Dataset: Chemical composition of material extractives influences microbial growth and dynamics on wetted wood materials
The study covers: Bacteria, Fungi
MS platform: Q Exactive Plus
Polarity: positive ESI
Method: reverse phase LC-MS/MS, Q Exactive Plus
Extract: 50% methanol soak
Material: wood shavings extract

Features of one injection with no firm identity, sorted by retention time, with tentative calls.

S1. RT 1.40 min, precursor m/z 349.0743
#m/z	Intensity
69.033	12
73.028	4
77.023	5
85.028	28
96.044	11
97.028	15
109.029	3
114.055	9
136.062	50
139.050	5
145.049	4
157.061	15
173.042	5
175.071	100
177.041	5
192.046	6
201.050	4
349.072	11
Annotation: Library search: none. No confident formula. Low-mass fragments fit 157.061 C6H9N2O3+, 136.062 C5H6N5+, 114.055 C5H8NO2+, 97.028 C5H5O2+, 96.044 C5H6NO+, 85.028 C4H5O2+, 69.033 C4H5O+. Often a marker: 136.062 (protonated adenine); isomers are possible.

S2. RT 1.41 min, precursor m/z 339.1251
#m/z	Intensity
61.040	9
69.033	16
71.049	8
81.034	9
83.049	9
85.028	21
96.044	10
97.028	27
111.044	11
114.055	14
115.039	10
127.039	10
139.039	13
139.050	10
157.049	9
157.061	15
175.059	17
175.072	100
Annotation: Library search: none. Formula candidates: C9H19N6O8+ (100% of fragment height). Low-mass fragments fit 139.050 C6H7N2O2+, 139.039 C7H7O3+, 127.039 C6H7O3+, 115.039 C5H7O3+, 114.055 C5H8NO2+, 111.044 C6H7O2+, 97.028 C5H5O2+, 96.044 C5H6NO+, 85.028 C4H5O2+, 83.049 C5H7O+, 81.034 C5H5O+, 71.049 C4H7O+, 69.033 C4H5O+.

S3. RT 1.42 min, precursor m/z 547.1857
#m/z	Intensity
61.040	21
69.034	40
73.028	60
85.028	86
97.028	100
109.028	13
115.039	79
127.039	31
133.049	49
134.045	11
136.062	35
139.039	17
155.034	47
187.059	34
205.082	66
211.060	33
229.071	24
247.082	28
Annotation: Ion formula probably C20H35O17+.
Possible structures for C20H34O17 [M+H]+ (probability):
arabinotetraose, OCC1OC(OCC2OC(OCC3OC(OCC4OC(O)C(O)C4O)C(O)C3O)C(O)C2O)C(O)C1O (0.10)
OCC1OC(OCC2OC(OCC3OC(O)C(O)C3O)C(O)C2OC2OC(CO)C(O)C2O)C(O)C1O (0.07)
not listed (0.83)
Assigned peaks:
247.082: C10H15O7+
229.071: C10H13O6+
211.060: C10H11O5+
187.059: C8H11O5+
155.034: C7H7O4+
139.039: C7H7O3+
133.049: C5H9O4+
127.039: C6H7O3+
115.039: C5H7O3+
109.028: C6H5O2+
97.028: C5H5O2+
85.028: C4H5O2+
73.028: C3H5O2+
69.034: C4H5O+
